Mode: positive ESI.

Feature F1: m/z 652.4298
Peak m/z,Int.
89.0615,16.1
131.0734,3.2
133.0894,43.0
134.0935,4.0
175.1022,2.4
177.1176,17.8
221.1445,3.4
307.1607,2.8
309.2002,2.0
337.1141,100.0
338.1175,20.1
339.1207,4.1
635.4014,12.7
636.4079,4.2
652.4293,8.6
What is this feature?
Mass differences fit NH3 to 635.4014. By mass alone: 89.0615 C4H9O2+. Commonly read as 89.0615 (polyethylene glycol unit), though other structures fit. Elutes at 208 s.

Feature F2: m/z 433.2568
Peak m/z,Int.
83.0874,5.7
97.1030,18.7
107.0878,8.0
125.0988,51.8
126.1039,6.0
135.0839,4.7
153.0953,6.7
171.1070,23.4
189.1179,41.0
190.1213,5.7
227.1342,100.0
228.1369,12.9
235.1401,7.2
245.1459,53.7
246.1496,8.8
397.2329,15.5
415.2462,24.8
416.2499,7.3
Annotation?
Mass differences fit H2O to 415.2462, 2 H2O to 397.2329. By mass alone: 97.1030 C7H13+, 83.0874 C6H11+. Elutes at 291 s.

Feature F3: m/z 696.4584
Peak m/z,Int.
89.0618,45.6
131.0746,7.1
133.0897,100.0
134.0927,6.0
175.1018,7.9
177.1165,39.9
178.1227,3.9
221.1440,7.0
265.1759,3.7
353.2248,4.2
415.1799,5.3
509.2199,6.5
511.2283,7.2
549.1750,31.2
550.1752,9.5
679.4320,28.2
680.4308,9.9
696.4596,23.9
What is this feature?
Mass differences fit NH3 to 679.4320. By mass alone: 89.0618 C4H9O2+. Commonly read as 89.0618 (polyethylene glycol unit), though other structures fit. Elutes at 213 s.

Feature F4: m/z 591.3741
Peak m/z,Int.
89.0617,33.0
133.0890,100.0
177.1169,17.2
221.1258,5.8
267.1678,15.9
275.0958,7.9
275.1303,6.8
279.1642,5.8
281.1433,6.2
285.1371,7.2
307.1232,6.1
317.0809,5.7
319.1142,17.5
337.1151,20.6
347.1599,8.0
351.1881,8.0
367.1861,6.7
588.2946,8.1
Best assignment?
By mass alone: 89.0617 C4H9O2+. Commonly read as 89.0617 (polyethylene glycol unit), though other structures fit. Elutes at 204 s.

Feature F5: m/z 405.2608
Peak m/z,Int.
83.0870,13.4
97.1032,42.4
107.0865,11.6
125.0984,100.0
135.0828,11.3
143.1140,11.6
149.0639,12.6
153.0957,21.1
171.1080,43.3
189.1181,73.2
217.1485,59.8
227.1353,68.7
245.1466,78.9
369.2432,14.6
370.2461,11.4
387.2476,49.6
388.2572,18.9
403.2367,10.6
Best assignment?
Best ion formula, uncertain: C24H37O5+. This scan alone may not settle the call. Much of the strong signal is not assigned to this ion. Elutes at 280 s.

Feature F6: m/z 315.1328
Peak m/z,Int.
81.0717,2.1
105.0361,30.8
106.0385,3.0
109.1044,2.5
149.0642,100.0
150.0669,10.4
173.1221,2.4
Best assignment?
Best ion formula, uncertain: C17H19N2O4+. This scan alone may not settle the call. Much of the strong signal is not assigned to this ion. Elutes at 284 s.

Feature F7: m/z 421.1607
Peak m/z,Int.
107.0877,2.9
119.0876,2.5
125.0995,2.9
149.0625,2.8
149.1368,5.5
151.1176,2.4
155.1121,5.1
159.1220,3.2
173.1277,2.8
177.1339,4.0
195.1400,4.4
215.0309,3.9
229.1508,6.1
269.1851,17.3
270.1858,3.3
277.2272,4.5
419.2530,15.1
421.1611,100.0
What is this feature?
Best ion formula, uncertain: C23H26NaO6+. Another ion of the same compound would help confirm this. Elutes at 270 s.

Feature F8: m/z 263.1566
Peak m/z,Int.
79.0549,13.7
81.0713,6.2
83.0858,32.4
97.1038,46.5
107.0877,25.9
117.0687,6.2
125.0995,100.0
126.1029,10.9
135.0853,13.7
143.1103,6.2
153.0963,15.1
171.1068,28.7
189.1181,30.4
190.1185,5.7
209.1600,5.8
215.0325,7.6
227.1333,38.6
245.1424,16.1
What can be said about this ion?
By mass alone: 83.0858 C6H11+, 81.0713 C6H9+, 79.0549 C6H7+. Elutes at 206 s.

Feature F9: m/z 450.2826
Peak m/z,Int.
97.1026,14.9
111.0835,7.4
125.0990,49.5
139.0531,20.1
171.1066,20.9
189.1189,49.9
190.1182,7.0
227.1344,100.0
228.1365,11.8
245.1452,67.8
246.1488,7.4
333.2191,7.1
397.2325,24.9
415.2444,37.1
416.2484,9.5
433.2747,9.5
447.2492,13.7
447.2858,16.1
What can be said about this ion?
Mass differences fit H2O + NH3 to 415.2444. By mass alone: 97.1026 C7H13+. Elutes at 293 s.

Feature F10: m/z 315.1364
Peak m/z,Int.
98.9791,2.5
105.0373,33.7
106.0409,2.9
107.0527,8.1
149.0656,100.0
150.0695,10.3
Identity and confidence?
Best ion formula, uncertain: C16H24ClO4+. Another ion of the same compound would help confirm this. Much of the strong signal is not assigned to this ion. Elutes at 245 s.

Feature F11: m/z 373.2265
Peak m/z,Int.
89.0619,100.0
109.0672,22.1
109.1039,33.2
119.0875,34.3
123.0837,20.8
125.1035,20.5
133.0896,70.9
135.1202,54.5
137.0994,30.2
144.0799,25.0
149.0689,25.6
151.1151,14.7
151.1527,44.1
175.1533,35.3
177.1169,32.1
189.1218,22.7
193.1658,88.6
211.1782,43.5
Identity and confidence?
Best ion formula, uncertain: C19H33O7+. This scan alone may not settle the call. Much of the strong signal is not assigned to this ion. Elutes at 216 s.

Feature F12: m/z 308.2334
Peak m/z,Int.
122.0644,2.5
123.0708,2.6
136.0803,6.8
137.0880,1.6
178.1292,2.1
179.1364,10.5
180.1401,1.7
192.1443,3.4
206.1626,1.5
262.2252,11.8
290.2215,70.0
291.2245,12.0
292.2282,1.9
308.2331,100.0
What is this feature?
Mass differences fit H2O to 290.2215. Candidate ion formulas, none certain: C17H30N3O2+, score 0.54. If right, neutral C17H29N3O2, [M+H]+. If C17H30N3O2+: peaks explained: 290.2215 C17H28N3O+, 262.2252 C16H28N3+. Elutes at 253 s.

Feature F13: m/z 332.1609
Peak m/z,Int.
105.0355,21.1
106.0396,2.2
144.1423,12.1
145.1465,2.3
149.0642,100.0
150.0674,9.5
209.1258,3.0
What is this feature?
Composition C16H27ClNO4+; not identified further. This scan alone may not settle the call. Much of the strong signal is not assigned to this ion. Elutes at 265 s.

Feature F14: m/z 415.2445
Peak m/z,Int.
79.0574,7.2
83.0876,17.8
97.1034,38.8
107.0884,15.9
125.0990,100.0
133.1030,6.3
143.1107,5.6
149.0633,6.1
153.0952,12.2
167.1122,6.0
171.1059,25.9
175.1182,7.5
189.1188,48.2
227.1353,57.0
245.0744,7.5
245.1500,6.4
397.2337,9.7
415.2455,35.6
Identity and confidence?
Best ion formula, uncertain: C23H36NaO5+. Another ion of the same compound would help confirm this. Much of the strong signal is not assigned to this ion. Elutes at 292 s.

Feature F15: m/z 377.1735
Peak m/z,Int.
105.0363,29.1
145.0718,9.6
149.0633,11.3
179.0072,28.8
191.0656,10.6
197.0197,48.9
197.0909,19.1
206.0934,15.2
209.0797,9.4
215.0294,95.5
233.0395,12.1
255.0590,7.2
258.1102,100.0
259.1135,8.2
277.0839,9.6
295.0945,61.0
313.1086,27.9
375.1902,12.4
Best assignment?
Candidate ion formulas, none certain: C16H29N2O6S+, score 0.08. Elutes at 278 s.

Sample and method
Organism or sample type: Homo sapiens
Mass spectrometer: maXis
Preparation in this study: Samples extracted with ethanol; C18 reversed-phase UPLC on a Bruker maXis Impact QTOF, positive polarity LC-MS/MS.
Clinical group: healthy late preterm infant
Material: skin swab
Method: C18 RP-UPLC maXis Impact positive mode
Repository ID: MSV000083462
